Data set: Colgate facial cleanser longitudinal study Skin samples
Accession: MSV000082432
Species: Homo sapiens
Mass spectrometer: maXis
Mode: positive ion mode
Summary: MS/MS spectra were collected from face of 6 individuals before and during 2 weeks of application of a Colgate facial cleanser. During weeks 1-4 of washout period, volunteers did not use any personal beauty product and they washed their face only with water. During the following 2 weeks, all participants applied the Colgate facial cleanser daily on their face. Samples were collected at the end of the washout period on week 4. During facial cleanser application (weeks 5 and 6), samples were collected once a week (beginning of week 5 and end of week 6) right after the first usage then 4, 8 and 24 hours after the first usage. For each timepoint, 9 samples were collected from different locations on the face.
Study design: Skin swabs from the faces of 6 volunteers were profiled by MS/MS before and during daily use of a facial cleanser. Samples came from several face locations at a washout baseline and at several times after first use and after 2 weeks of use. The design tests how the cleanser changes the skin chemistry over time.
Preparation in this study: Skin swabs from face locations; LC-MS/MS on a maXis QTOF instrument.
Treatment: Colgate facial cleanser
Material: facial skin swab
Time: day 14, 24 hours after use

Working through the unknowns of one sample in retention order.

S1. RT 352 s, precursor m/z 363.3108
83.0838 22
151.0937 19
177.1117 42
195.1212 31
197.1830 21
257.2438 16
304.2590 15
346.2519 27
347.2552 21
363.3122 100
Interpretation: Composition C20H43O5+; not identified further. This scan alone may not settle the call.

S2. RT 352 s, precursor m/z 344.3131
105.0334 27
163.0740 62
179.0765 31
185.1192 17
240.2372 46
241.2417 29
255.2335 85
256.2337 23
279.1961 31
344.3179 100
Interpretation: Best ion formula, uncertain: C20H42NO3+. This scan alone may not settle the call.

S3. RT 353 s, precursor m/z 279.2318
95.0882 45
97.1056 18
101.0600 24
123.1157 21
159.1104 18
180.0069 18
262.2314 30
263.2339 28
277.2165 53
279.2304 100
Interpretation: C18H31O2+; most likely C18H30O2 as [M+H]+. No structure assigned.

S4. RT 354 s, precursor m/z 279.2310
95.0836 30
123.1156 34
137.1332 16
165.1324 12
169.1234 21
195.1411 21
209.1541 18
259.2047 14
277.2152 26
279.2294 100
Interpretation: Tentatively the lipid FA 18:3 (C18H30O2, [M+H]+).

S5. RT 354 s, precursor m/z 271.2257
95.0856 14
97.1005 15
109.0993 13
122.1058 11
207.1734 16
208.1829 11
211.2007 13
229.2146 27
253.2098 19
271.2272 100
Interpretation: Best ion formula, uncertain: C16H31O3+.

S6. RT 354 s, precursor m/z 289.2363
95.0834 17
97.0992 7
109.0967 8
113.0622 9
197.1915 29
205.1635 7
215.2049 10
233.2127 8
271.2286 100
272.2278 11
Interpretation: Best ion formula, uncertain: C16H33O4+. This scan alone may not settle the call.

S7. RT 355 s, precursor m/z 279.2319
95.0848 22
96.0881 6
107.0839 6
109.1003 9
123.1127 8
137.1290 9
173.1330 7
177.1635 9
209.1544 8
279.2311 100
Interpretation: Composition C18H31O2+; not identified further. This scan alone may not settle the call.

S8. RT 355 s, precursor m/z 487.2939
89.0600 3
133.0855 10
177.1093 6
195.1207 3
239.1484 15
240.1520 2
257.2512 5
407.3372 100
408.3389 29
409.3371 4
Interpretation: Likely C12-alkyl-5-ethoxy-sulfate, CCCCCCCCCCCCOCCOCCOCCOCCOCCOS(=O)(=O)O or a close isomer (C22H46O9S, [M+H]+). Likely class: Organic sulfuric acids and derivatives.
Peaks: 133.0855 C6H13O3+; 239.1484 C10H23O6+; 407.3372 C22H47O6+
Ranked candidates for C22H46O9S [M+H]+: C12-alkyl-5-ethoxy-sulfate, CCCCCCCCCCCCOCCOCCOCCOCCOCCOS(=O)(=O)O: 0.74; none of these: 0.26
